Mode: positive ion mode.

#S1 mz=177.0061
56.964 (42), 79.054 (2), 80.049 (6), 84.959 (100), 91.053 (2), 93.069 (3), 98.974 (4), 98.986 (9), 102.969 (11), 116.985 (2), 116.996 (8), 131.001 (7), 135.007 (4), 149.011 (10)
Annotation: Likely calcium adduct ion: CaC4H9O5+. tR 625 s.

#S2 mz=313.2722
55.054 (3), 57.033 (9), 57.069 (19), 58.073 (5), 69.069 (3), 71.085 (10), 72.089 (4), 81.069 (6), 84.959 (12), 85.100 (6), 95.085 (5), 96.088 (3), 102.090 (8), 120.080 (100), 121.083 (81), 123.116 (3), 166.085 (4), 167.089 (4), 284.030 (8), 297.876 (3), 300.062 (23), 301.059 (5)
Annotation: By mass alone: 102.090 C5H12NO+, 95.085 C7H11+, 85.100 C6H13+, 81.069 C6H9+, 71.085 C5H11+, 57.069 C4H9+, 57.033 C3H5O+. tR 625 s.

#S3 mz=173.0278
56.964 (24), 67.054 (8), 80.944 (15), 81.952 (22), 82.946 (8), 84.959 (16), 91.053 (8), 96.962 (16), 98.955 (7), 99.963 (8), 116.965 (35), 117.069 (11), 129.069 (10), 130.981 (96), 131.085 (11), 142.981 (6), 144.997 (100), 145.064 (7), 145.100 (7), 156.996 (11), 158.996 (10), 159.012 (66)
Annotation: Reads as inorganic or metal-containing ion. A better scan would help confirm this. tR 625 s.

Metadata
Organism or sample type: Homo sapiens
MS platform: Orbitrap Fusion Lumos
Sample: method: C18 HSS T3, positive mode; extract: cold ethanol protein precipitation; material: plasma (NIST RM 8231 suite); group: suite 2 material B
Study: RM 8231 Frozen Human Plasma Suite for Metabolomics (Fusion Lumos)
